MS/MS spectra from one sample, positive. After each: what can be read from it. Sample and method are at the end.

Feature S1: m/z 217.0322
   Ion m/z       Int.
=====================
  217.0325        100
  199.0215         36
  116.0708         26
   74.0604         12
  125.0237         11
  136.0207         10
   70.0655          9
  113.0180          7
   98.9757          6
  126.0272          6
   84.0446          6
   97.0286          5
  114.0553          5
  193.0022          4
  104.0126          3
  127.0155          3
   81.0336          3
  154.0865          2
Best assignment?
Neutral losses: H2O to 199.0215. Observed at 94 s.

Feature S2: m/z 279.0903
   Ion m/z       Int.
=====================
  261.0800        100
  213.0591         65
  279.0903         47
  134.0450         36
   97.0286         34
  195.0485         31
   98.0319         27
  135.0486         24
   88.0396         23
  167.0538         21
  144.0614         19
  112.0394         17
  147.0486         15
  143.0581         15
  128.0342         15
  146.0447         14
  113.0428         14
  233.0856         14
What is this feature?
Best ion formula, uncertain: C10H16NO8+. The selected precursor is its M+1 isotope peak. Observed at 95 s.

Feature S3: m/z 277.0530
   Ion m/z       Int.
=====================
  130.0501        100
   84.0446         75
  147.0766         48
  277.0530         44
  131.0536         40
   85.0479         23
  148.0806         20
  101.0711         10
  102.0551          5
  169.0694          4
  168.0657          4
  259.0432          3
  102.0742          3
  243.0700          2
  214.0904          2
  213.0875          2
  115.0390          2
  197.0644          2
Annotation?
Composition C8H14NaO9+; not identified further. A better scan would help confirm this. Much of the strong signal is not assigned to this ion. Observed at 95 s.

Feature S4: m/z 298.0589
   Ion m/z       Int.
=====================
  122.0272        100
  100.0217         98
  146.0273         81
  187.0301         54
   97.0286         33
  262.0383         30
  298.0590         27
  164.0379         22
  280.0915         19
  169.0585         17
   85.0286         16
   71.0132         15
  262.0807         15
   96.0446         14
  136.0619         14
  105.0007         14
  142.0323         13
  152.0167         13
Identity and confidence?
Best ion formula, uncertain: C9H16NO8S+. Observed at 95 s.
Assigned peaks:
m/z 298.0590 C9H16NO8S+ precursor
m/z 262.0383 C9H12NO6S+ (2 H2O lost)
m/z 187.0301 C7H9NO3S+•
m/z 164.0379 C5H10NO3S+
m/z 152.0167 C7H6NOS+
m/z 146.0273 C5H8NO2S+
m/z 142.0323 C6H8NOS+
m/z 122.0272 C3H8NO2S+
m/z 105.0007 C3H5O2S+
m/z 100.0217 C4H6NS+
m/z 97.0286 C5H5O2+
m/z 96.0446 C5H6NO+
m/z 85.0286 C4H5O2+
m/z 71.0132 C3H3O2+
Possible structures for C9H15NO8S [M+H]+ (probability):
O=C(O)C(CS)NC1OC(C(=O)O)C(O)C(O)C1O (in silico), p=8%
O=C(O)C(CS)NC(=O)C1OC(O)C(O)C(O)C1O (in silico), p=3%
none of these, p=89%

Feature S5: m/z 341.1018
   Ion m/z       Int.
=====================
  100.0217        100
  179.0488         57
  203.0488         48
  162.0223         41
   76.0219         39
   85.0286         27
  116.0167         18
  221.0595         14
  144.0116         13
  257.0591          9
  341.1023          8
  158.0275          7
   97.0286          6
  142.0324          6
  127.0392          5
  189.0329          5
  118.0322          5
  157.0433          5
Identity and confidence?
Likely formula C11H20N2O8S ([M+H]+, ion C11H21N2O8S+). Observed at 97 s.
Assigned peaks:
m/z 341.1023 C11H21N2O8S+ precursor
m/z 257.0591 C10H13N2O4S+ (CH8O4 lost)
m/z 221.0595 C7H13N2O4S+
m/z 203.0488 C7H11N2O3S+
m/z 189.0329 C6H9N2O3S+
m/z 179.0488 C5H11N2O3S+
m/z 162.0223 C5H8NO3S+
m/z 158.0275 C6H8NO2S+
m/z 157.0433 C6H9N2OS+
m/z 144.0116 C5H6NO2S+
m/z 142.0324 C6H8NOS+
m/z 127.0392 C6H7O3+
m/z 118.0322 C4H8NOS+
m/z 116.0167 C4H6NOS+
m/z 100.0217 C4H6NS+
m/z 97.0286 C5H5O2+
m/z 85.0286 C4H5O2+
m/z 76.0219 C2H6NS+

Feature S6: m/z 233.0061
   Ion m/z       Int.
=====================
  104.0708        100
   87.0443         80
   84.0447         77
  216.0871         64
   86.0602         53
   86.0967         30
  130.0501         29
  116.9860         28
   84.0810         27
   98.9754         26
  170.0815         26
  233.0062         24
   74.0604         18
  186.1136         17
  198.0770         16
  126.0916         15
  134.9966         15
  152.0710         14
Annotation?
Low-mass fragments fit 84.0447 C4H6NO+. Commonly read as 84.0447 (glutamate or glutamine fragment), though other structures fit. Observed at 98 s.

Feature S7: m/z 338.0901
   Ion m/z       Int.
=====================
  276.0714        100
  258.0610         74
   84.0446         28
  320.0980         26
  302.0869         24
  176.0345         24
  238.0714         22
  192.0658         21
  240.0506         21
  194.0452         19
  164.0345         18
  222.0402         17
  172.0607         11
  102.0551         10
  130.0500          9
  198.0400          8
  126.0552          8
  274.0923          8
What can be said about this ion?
Formula candidates: C12H20NO8S+ (score 0.71, explains 94%). If C12H20NO8S+: fragment formulas: 302.0869 C12H16NO8+, 276.0714 C10H14NO8+, 274.0923 C11H16NO7+, 258.0610 C10H12NO7+, 240.0506 C10H10NO6+, 238.0714 C11H12NO5+, 222.0402 C10H8NO5+, 198.0400 C8H8NO5+, 194.0452 C9H8NO4+, 192.0658 C10H10NO3+, 176.0345 C9H6NO3+, 172.0607 C7H10NO4+, 164.0345 C8H6NO3+, 130.0500 C5H8NO3+, 126.0552 C6H8NO2+, 102.0551 C4H8NO2+, 84.0446 C4H6NO+. Observed at 98 s.

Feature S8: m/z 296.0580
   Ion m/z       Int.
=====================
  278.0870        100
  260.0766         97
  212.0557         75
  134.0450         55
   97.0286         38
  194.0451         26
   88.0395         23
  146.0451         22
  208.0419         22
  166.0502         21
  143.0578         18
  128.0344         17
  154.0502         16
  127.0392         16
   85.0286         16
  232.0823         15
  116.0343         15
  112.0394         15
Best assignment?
Low-mass fragments fit 154.0502 C7H8NO3+, 146.0451 C5H8NO4+, 128.0344 C5H6NO3+, 127.0392 C6H7O3+, 116.0343 C4H6NO3+, 112.0394 C5H6NO2+, 97.0286 C5H5O2+, 88.0395 C3H6NO2+, 85.0286 C4H5O2+. Observed at 99 s.

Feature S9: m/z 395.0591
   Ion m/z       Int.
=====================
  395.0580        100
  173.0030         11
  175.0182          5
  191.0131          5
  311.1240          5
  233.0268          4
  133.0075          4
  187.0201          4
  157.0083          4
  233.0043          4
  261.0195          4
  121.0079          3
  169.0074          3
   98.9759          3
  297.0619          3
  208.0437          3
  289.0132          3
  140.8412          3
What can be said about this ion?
Composition C15H16NaO11+; not identified further. A better scan would help confirm this. Observed at 99 s.

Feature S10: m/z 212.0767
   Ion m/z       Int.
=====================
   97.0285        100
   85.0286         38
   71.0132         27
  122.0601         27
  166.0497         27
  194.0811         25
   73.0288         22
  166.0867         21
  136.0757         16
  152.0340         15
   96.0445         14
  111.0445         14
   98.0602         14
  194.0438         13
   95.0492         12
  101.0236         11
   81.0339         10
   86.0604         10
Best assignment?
Likely formula C6H10O7 ([M+NH4]+, ion C6H14NO7+). Observed at 99 s.
Assigned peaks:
m/z 101.0236 C4H5O3+
m/z 97.0285 C5H5O2+
m/z 85.0286 C4H5O2+
m/z 81.0339 C5H5O+
m/z 73.0288 C3H5O2+
m/z 71.0132 C3H3O2+
Possible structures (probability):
2,3,4,5-tetrahydroxy-6-oxohexanoic acid, O=CC(O)C(O)C(O)C(O)C(=O)O as [M+NH4]+, p=11%
Glucuronic acid, O=C(O)C1OC(O)C(O)C(O)C1O as [M+NH4]+, p=6%
6-(dioxiran-3-yl)oxane-2,3,4,5-tetrol, OC1OC(C2OO2)C(O)C(O)C1O as [M+NH4]+, p=5%
2-aminooxy-6-(hydroxymethyl)oxane-2,3,4,5-tetrol, NOC1(O)OC(CO)C(O)C(O)C1O as [M+H]+, p=3%
none of these, p=75%

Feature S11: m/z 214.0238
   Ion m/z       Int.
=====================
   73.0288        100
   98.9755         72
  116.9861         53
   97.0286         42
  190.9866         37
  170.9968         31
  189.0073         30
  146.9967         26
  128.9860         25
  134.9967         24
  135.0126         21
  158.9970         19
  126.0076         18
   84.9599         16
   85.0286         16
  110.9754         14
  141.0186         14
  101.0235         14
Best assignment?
Probably not a sample metabolite as such: calcium adduct ion, CaC4H11N2O4Na+. Observed at 100 s.

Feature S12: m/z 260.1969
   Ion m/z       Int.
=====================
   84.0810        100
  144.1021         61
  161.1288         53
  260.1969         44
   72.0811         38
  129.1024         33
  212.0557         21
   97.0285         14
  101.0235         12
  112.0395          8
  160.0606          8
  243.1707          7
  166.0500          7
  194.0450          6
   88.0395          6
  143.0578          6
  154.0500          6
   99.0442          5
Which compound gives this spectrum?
Tentatively H-Lys-Leu-OH, CC(C)CC(NC(=O)C(N)CCCCN)C(=O)O or a related isomer (C12H25N3O3, [M+H]+). Observed at 100 s.
Assigned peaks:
m/z 260.1969 C12H26N3O3+ precursor
m/z 243.1707 C12H23N2O3+ (NH3 lost)
m/z 161.1288 C7H17N2O2+ (C5H9NO lost)
m/z 144.1021 C7H14NO2+
m/z 129.1024 C6H13N2O+
m/z 112.0395 C5H6NO2+
m/z 101.0235 C4H5O3+
m/z 99.0442 C5H7O2+
m/z 97.0285 C5H5O2+
m/z 88.0395 C3H6NO2+
m/z 84.0810 C5H10N+
m/z 72.0811 C4H10N+

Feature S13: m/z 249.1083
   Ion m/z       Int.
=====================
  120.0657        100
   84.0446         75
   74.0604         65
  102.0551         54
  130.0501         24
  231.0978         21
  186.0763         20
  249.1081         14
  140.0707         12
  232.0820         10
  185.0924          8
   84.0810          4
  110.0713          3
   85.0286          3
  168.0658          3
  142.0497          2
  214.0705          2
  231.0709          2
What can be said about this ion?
[M+H]+ of C9H16N2O6, probably gamma-glutamylthreonine, CC(O)C(NC(=O)CCC(N)C(=O)O)C(=O)O. Class: Carboxylic acids and derivatives. Observed at 101 s.
Assigned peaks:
m/z 249.1081 C9H17N2O6+ precursor
m/z 232.0820 C9H14NO6+ (NH3 lost)
m/z 231.0978 C9H15N2O5+ (H2O lost)
m/z 186.0763 C8H12NO4+ (CH5NO2 lost)
m/z 185.0924 C8H13N2O3+ (CH2O2 + H2O lost)
m/z 140.0707 C7H10NO2+
m/z 130.0501 C5H8NO3+ (piece *C(=O)CCC(N)C(=O)O)
m/z 120.0657 C4H10NO3+ (piece *NC(C(=O)O)C(C)O)
m/z 102.0551 C4H8NO2+ (piece *CCC(N)C(=O)O)
m/z 84.0446 C4H6NO+
m/z 74.0604 C3H8NO+
Possible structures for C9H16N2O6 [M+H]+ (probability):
gamma-glutamylthreonine, CC(O)C(NC(=O)CCC(N)C(=O)O)C(=O)O, p=77%
none of these, p=23%

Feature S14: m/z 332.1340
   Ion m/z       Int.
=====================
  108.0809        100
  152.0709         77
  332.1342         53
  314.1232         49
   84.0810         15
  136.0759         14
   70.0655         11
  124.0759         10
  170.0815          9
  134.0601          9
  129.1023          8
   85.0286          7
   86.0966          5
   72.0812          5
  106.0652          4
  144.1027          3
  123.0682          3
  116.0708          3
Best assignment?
Tentatively Pyridoxine + O-Hex, Cc1ncc(COC2OC(CO)C(O)C(O)C2O)c(CO)c1O or a related isomer (C14H21NO8, [M+H]+). Class: Pyridines and derivatives. Observed at 101 s.
Assigned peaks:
m/z 332.1342 C14H22NO8+ precursor
m/z 314.1232 C14H20NO7+ (H2O lost)
m/z 170.0815 C8H12NO3+
m/z 152.0709 C8H10NO2+
m/z 136.0759 C8H10NO+
m/z 134.0601 C8H8NO+
m/z 124.0759 C7H10NO+
m/z 108.0809 C7H10N+
m/z 86.0966 C5H12N+
m/z 85.0286 C4H5O2+
m/z 84.0810 C5H10N+
m/z 72.0812 C4H10N+
m/z 70.0655 C4H8N+
Possible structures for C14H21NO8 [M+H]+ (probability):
Pyridoxine + O-Hex, Cc1ncc(COC2OC(CO)C(O)C(O)C2O)c(CO)c1O, p=24%
Cc1ncc(COCC2OC(O)C(O)C(O)C2O)c(CO)c1O, p=6%
Cc1ncc(COC2(CO)OC(CO)C(O)C2O)c(CO)c1O, p=4%
none of these, p=66%

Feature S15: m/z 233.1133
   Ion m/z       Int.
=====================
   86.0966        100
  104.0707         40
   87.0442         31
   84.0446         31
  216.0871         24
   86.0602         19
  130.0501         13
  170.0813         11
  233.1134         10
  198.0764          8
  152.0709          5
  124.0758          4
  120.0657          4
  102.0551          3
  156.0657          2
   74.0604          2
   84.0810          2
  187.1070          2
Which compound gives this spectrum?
Tentatively gamma-Glutamyl-GABA, NC(CCC(=O)NCCCC(=O)O)C(=O)O (C9H16N2O5, [M+H]+). Observed at 102 s.
Assigned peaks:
m/z 233.1134 C9H17N2O5+ precursor
m/z 216.0871 C9H14NO5+ (NH3 lost)
m/z 198.0764 C9H12NO4+ (H2O + NH3 lost)
m/z 170.0813 C8H12NO3+ (CH5NO2 lost)
m/z 152.0709 C8H10NO2+ (CH7NO3 lost)
m/z 130.0501 C5H8NO3+
m/z 124.0758 C7H10NO+
m/z 120.0657 C4H10NO3+
m/z 104.0707 C4H10NO2+
m/z 87.0442 C4H7O2+
m/z 86.0966 C5H12N+
m/z 86.0602 C4H8NO+
m/z 84.0446 C4H6NO+
Possible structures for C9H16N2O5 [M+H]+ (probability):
gamma-Glutamyl-GABA, NC(CCC(=O)NCCCC(=O)O)C(=O)O, p=67%
none of these, p=33%

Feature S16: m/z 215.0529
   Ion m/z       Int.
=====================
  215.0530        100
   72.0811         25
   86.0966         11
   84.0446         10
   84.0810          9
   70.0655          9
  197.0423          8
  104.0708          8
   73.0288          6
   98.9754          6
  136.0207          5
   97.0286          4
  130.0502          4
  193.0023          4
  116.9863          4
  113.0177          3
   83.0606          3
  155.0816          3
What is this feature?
Formula candidates: C5H15N2O3S2+ (score 0.38, explains 72%). Neutral losses: H2O to 197.0423. Low-mass fragments fit 84.0446 C4H6NO+, 83.0606 C4H7N2+, 73.0288 C3H5O2+. Commonly read as 84.0446 (glutamate or glutamine fragment), though other structures fit. Observed at 103 s.

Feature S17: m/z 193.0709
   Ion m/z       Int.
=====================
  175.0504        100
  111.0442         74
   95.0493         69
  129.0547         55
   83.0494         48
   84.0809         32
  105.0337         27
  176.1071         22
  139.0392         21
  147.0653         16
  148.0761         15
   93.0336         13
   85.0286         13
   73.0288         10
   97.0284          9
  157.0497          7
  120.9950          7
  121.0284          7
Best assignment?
Neutral losses: CH2O2 to 147.0653, 3 H2O to 139.0392, CH2O2 + H2O to 129.0547. Low-mass fragments fit 129.0547 C6H9O3+, 85.0286 C4H5O2+, 83.0494 C5H7O+, 73.0288 C3H5O2+. Observed at 104 s.

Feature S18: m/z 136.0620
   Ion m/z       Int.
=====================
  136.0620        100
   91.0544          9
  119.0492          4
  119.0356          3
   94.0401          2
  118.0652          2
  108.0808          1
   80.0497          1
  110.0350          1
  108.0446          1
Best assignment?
Composition C5H6N5+; not identified further. Observed at 104 s.

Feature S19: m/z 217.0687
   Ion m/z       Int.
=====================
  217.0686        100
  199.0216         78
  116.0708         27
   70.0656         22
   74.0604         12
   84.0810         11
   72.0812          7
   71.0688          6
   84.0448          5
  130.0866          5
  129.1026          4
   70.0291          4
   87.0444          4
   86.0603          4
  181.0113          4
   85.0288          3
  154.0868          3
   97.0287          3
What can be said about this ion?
Low-mass fragments fit 84.0448 C4H6NO+, 74.0604 C3H8NO+, 70.0656 C4H8N+, 70.0291 C3H4NO+. Commonly read as 70.0656 (proline immonium), though other structures fit. Observed at 107 s.

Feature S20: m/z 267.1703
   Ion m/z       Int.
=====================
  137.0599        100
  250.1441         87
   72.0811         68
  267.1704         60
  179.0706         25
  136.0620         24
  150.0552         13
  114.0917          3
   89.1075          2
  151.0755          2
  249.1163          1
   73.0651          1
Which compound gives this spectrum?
Tentatively COc1cc(CCC(=O)NCCCCN)ccc1O or a related isomer (C14H22N2O3, [M+H]+). Class: Phenols. Observed at 109 s.
Assigned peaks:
m/z 267.1704 C14H23N2O3+ precursor
m/z 250.1441 C14H20NO3+ (NH3 lost)
m/z 179.0706 C10H11O3+ (C4H12N2 lost)
m/z 150.0552 C8H8NO2+
m/z 137.0599 C8H9O2+
m/z 72.0811 C4H10N+
Possible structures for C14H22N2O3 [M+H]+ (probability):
COc1cc(CCC(=O)NCCCCN)ccc1O, p=45%
none of these, p=55%

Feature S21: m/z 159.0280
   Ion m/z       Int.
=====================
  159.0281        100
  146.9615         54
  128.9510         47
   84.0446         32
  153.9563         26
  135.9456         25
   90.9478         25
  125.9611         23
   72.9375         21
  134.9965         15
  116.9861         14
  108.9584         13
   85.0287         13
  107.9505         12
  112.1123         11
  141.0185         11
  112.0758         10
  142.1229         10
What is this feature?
Likely inorganic or metal-containing ion. Observed at 111 s.

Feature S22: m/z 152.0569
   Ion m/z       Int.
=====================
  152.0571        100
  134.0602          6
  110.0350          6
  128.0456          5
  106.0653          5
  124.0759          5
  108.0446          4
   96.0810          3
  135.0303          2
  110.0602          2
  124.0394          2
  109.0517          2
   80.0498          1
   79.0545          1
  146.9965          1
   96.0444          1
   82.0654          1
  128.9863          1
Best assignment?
Composition C5H6N5O+; not identified further. Observed at 111 s.

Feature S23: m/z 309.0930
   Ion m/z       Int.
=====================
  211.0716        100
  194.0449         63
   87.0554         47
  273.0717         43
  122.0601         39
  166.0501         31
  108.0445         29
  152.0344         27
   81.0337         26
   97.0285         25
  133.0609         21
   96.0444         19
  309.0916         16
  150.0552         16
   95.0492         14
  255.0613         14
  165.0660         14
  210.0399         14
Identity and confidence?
Likely formula C10H16N2O9 ([M+H]+, ion C10H17N2O9+). Observed at 112 s.
Assigned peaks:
m/z 309.0916 C10H17N2O9+ precursor
m/z 273.0717 C10H13N2O7+ (2 H2O lost)
m/z 255.0613 C10H11N2O6+ (3 H2O lost)
m/z 211.0716 C9H11N2O4+ (CH6O5 lost)
m/z 210.0399 C9H8NO5+ (CH9NO4 lost)
m/z 194.0449 C9H8NO4+
m/z 166.0501 C8H8NO3+
m/z 165.0660 C8H9N2O2+
m/z 152.0344 C7H6NO3+
m/z 150.0552 C8H8NO2+
m/z 133.0609 C4H9N2O3+
m/z 122.0601 C7H8NO+
m/z 108.0445 C6H6NO+
m/z 97.0285 C5H5O2+
m/z 96.0444 C5H6NO+
m/z 95.0492 C6H7O+
m/z 87.0554 C3H7N2O+
m/z 81.0337 C5H5O+
Possible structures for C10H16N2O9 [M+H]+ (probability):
NC(=O)CC(NC(=O)C1OC(O)C(O)C(O)C1O)C(=O)O (in silico), p=15%
none of these, p=85%

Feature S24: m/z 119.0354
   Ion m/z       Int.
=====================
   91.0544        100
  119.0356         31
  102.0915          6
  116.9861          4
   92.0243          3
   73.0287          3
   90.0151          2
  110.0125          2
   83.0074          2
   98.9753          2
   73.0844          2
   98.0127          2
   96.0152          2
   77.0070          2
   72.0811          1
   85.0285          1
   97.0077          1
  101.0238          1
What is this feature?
Composition C5H3N4+; not identified further. Another ion of the same compound would help confirm this. Observed at 113 s.

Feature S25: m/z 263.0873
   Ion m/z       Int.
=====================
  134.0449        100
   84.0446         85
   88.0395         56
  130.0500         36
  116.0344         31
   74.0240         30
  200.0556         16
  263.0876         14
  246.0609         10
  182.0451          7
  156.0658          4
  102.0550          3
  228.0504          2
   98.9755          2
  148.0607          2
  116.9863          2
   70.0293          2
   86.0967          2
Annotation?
Tentatively Glutamylaspartate, NC(CCC(=O)NC(CC(=O)O)C(=O)O)C(=O)O (C9H14N2O7, [M+H]+). Observed at 116 s.
Assigned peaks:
m/z 263.0876 C9H15N2O7+ precursor
m/z 246.0609 C9H12NO7+ (NH3 lost)
m/z 200.0556 C8H10NO5+ (CH5NO2 lost)
m/z 182.0451 C8H8NO4+ (CH7NO3 lost)
m/z 134.0449 C4H8NO4+
m/z 130.0500 C5H8NO3+
m/z 116.0344 C4H6NO3+
m/z 88.0395 C3H6NO2+
m/z 84.0446 C4H6NO+
m/z 74.0240 C2H4NO2+
Possible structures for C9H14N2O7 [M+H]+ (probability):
Glutamylaspartate, NC(CCC(=O)NC(CC(=O)O)C(=O)O)C(=O)O, p=67%
none of these, p=33%

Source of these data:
Organism: Solanum lycopersicum
Acquired on: Q Exactive
Sample: material: Mesocarp; extract: methanol-water (1:1); method: Scherzo column, positive ESI, Q Exactive
Project: Tomato Endophyte Positive Mode
Tags: Tomato, Endophyte
